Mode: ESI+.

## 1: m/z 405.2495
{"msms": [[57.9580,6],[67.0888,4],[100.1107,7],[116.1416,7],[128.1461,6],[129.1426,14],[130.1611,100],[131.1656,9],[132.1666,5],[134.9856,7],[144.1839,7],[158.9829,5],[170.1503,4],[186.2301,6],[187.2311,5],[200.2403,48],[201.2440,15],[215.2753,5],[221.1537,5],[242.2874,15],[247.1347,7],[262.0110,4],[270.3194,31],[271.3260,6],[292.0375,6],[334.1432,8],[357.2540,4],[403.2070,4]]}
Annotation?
Small ions: 116.1416 C7H18N+, 100.1107 C6H14N+. RT 12.5 min.

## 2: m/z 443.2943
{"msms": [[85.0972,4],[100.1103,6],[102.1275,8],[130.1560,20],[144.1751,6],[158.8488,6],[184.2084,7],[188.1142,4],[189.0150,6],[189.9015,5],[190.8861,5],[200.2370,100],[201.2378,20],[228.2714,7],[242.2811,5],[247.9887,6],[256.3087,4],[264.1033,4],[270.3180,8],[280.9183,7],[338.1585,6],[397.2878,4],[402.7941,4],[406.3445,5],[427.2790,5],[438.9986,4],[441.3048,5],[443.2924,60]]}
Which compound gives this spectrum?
Small ions: 144.1751 C9H22N+, 102.1275 C6H16N+, 100.1103 C6H14N+. RT 12.4 min.

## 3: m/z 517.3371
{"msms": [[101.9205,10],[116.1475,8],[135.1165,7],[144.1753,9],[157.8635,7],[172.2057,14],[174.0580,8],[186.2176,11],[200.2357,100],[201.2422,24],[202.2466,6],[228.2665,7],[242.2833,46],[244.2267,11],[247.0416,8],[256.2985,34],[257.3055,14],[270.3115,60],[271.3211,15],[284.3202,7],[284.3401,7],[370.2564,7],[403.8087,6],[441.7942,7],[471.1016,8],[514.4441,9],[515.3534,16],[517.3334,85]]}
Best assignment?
Small ions: 172.2057 C11H26N+, 144.1753 C9H22N+. RT 12.4 min.

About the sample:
MS platform: maXis
Study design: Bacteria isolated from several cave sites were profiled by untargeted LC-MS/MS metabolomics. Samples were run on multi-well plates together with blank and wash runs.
Run type: blank
Project: Cave Bacteria Metabolic Profiling
